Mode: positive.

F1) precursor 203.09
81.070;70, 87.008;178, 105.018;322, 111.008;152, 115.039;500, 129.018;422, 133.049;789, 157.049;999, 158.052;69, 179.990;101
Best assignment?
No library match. No formula scored well. By mass alone: 157.049 C7H9O4+, 133.049 C5H9O4+, 129.018 C5H5O4+, 115.039 C5H7O3+, 105.018 C3H5O4+, 87.008 C3H3O3+, 81.070 C6H9+. tR 2897 s.

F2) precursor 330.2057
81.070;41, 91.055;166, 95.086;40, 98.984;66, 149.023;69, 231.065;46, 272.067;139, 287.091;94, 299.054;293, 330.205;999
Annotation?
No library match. No formula scored well. By mass alone: 95.086 C7H11+, 91.055 C7H7+. Commonly read as 91.055 (benzyl or tropylium), though other structures fit. tR 2893 s.

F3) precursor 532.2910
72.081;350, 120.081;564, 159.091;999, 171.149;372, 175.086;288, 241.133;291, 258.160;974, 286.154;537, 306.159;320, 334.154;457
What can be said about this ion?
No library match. No formula scored well. By mass alone: 171.149 C9H19N2O+, 159.091 C10H11N2+, 120.081 C8H10N+. Commonly read as 159.091 (tryptophan immonium), 120.081 (phenylalanine immonium), though other structures fit. tR 2893 s.

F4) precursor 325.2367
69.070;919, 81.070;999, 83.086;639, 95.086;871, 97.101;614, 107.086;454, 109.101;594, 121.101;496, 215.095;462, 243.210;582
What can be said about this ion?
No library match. No formula scored well. By mass alone: 109.101 C8H13+, 107.086 C8H11+, 97.101 C7H13+, 95.086 C7H11+, 83.086 C6H11+. tR 2898 s.

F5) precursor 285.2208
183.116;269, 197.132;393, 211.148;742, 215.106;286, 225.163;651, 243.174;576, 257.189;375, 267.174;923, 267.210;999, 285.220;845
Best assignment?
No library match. No formula scored well. tR 2894 s.

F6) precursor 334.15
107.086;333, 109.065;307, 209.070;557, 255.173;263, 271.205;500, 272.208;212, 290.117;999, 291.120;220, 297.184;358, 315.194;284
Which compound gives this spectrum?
Likely calcium adduct ion: CaC17H27N2Cl+. tR 2897 s.

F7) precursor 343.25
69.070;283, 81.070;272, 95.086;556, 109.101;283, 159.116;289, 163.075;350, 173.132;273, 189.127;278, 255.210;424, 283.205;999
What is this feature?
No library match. No formula scored well. By mass alone: 109.101 C8H13+, 95.086 C7H11+. tR 2892 s.

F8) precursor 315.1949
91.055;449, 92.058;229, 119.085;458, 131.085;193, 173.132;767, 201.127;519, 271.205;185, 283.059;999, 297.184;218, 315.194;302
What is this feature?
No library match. No formula scored well. By mass alone: 173.132 C13H17+, 131.085 C10H11+, 119.085 C9H11+, 91.055 C7H7+. Commonly read as 91.055 (benzyl or tropylium), though other structures fit. tR 2896 s.

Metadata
Organism or sample type: Aspergillus wentii
MS platform: Q Exactive
Title: FAC-MS A terreus
Keywords: FAC-MS
Repository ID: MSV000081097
